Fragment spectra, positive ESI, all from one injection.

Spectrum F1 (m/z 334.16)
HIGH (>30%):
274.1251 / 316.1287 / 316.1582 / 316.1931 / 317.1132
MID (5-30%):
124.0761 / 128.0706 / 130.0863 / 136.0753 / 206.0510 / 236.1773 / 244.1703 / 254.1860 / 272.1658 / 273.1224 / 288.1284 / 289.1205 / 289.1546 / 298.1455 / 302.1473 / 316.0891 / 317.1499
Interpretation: Fragments with one fitting formula: 124.0761 C7H10NO+. Elutes at 2.9 min.

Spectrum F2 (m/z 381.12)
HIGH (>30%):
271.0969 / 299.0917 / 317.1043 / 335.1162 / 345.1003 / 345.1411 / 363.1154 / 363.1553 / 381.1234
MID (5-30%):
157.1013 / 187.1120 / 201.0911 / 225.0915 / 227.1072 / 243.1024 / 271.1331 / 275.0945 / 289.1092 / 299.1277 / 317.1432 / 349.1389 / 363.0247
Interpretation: No annotation. Elutes at 3.0 min.

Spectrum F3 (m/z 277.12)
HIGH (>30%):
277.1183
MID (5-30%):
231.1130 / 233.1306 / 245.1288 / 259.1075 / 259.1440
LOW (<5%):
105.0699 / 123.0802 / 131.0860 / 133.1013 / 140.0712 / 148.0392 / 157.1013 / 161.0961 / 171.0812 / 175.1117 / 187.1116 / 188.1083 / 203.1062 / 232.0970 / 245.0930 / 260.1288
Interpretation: Fragments with one fitting formula: 140.0712 C7H10NO2+, 133.1013 C10H13+, 131.0860 C10H11+, 105.0699 C8H9+. Elutes at 3.0 min.

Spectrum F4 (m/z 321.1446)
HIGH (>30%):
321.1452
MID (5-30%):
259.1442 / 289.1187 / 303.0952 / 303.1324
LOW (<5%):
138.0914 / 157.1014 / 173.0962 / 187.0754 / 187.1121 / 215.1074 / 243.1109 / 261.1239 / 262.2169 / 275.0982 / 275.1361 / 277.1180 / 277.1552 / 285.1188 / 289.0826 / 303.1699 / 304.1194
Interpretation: No confident match or formula. Elutes at 3.0 min.

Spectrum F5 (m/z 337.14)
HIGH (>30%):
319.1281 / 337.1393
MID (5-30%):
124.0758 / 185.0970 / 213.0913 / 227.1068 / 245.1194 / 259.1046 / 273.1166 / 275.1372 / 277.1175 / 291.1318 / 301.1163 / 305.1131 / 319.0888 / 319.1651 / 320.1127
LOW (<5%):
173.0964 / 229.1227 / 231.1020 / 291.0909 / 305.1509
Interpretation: No annotation. Elutes at 3.0 min.

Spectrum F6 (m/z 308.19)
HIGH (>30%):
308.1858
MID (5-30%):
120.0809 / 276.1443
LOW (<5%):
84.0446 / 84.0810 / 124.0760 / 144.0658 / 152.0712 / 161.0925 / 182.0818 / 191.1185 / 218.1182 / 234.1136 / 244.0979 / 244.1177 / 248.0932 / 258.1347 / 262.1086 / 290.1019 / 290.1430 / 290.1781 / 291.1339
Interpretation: Fragments with one fitting formula: 120.0809 C8H10N+, 84.0810 C5H10N+, 84.0446 C4H6NO+. Commonly read as 120.0809 (phenylalanine immonium), 84.0446 (glutamate or glutamine fragment), though other structures fit. Elutes at 3.0 min.

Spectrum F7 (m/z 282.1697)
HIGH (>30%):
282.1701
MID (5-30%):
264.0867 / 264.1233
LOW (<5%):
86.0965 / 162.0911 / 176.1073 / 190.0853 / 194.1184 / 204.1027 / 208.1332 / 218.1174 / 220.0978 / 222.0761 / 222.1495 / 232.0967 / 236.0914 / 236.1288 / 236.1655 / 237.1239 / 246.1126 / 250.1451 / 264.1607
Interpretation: Fragments with one fitting formula: 86.0965 C5H12N+. Elutes at 3.0 min.

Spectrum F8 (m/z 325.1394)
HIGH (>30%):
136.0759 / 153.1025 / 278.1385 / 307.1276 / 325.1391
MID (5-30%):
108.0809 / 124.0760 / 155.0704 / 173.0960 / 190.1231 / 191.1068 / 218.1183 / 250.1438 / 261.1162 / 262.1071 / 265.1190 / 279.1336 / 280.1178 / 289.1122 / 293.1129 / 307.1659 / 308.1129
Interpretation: Fragments with one fitting formula: 108.0809 C7H10N+. Elutes at 3.0 min.

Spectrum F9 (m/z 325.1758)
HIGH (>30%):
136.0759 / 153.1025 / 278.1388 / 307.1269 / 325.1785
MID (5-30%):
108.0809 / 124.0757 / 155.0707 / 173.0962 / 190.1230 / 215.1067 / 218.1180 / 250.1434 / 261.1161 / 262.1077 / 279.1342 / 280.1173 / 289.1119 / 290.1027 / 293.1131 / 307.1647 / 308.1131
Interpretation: Fragments with one fitting formula: 155.0707 C8H11O3+, 108.0809 C7H10N+. Elutes at 3.0 min.

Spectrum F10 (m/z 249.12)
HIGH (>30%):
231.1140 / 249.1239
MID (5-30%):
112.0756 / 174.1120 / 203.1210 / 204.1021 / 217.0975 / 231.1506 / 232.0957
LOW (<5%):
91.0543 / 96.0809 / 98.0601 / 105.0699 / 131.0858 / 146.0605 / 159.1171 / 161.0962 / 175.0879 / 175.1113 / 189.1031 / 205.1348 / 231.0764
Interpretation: Fragments with one fitting formula: 105.0699 C8H9+, 96.0809 C6H10N+, 91.0543 C7H7+. Elutes at 3.0 min.

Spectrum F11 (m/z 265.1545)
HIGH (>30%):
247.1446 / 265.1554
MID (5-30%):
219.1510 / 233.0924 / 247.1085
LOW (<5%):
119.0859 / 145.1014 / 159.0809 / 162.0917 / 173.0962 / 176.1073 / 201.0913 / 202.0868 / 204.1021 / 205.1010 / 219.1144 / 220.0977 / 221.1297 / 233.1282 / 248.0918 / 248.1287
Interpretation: No annotation. Elutes at 3.0 min.

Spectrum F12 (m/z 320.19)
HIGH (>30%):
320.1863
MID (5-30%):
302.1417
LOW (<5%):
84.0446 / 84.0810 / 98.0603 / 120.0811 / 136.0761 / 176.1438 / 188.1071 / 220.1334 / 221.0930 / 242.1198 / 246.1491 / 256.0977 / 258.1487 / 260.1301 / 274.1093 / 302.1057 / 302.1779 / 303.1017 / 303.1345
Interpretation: Fragments with one fitting formula: 120.0811 C8H10N+, 84.0810 C5H10N+, 84.0446 C4H6NO+. Elutes at 3.1 min.

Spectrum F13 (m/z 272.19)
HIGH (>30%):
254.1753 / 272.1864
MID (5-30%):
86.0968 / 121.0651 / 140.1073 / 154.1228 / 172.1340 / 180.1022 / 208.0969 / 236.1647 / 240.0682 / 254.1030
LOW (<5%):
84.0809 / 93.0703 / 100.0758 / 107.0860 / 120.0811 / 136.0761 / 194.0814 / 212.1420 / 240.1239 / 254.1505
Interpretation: Fragments with one fitting formula: 107.0860 C8H11+, 93.0703 C7H9+, 86.0968 C5H12N+, 84.0809 C5H10N+. Commonly read as 86.0968 (leucine or isoleucine immonium), though other structures fit. Elutes at 3.1 min.

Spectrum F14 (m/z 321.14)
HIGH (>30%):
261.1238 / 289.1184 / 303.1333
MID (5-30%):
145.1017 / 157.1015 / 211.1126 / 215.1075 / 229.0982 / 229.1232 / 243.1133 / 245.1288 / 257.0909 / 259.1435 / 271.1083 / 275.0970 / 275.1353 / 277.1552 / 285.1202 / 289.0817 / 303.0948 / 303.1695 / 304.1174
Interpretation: Unknown. Elutes at 3.1 min.

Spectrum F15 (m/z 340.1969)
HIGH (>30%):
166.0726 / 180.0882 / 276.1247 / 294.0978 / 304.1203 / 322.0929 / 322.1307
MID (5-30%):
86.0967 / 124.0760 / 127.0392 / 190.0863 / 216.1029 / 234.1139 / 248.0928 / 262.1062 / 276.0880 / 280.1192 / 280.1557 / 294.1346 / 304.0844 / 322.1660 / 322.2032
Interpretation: Fragments with one fitting formula: 86.0967 C5H12N+. Commonly read as 86.0967 (leucine or isoleucine immonium), though other structures fit. Elutes at 3.1 min.

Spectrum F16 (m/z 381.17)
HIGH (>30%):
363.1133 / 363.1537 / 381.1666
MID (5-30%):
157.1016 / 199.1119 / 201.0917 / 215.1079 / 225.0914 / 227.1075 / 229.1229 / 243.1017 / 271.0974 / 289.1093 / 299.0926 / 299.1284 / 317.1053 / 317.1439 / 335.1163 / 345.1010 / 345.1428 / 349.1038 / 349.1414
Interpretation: No annotation. Elutes at 3.1 min.

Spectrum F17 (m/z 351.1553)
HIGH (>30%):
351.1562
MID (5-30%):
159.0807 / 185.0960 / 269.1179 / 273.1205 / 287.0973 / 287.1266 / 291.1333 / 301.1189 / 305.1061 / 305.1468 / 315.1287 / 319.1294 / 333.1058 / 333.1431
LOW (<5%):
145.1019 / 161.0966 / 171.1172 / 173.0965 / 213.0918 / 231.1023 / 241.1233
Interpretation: Fragments with one fitting formula: 171.1172 C13H15+. Elutes at 3.1 min.

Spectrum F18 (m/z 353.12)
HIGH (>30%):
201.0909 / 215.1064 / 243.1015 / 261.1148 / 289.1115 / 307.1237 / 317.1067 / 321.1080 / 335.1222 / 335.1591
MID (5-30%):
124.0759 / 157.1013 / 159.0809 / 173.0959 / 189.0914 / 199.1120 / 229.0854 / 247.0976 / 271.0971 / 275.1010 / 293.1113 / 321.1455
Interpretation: Likely calcium adduct ion: CaC15H25N2O3S+. Elutes at 3.1 min.

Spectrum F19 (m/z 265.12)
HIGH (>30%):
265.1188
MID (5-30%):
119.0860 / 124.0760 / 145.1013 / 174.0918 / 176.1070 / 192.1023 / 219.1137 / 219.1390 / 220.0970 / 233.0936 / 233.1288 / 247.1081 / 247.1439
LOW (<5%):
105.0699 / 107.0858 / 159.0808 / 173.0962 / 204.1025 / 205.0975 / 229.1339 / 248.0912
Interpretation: Fragments with one fitting formula: 124.0760 C7H10NO+, 119.0860 C9H11+, 107.0858 C8H11+, 105.0699 C8H9+. Elutes at 3.1 min.

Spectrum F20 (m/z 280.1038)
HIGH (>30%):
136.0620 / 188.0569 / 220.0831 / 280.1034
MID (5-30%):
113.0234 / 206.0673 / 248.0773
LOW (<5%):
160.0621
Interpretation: Fragments with one fitting formula: 113.0234 C5H5O3+. Elutes at 3.2 min.

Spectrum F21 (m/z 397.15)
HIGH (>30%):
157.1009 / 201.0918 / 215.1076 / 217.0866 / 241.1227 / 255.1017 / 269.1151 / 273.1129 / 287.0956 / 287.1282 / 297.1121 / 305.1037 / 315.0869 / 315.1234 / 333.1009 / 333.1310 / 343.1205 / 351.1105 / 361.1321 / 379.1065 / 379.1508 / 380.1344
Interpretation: No annotation. Elutes at 3.2 min.

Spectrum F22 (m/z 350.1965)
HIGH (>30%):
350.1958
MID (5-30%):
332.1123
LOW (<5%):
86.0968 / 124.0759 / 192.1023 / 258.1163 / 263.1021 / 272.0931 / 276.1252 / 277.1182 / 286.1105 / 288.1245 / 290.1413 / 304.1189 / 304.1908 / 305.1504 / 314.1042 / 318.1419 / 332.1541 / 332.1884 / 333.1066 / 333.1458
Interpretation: Fragments with one fitting formula: 86.0968 C5H12N+. Commonly read as 86.0968 (leucine or isoleucine immonium), though other structures fit. Elutes at 3.2 min.

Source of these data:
Source given for the study: environmental samples
MS platform: Q Exactive
Study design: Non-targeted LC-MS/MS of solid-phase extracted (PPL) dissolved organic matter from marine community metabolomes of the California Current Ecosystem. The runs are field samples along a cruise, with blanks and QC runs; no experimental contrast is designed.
This injection: material: seawater dissolved organic matter; method: C18 reverse phase, positive ESI, Q Exactive; extract: PPL solid-phase extraction, methanol elution
Study: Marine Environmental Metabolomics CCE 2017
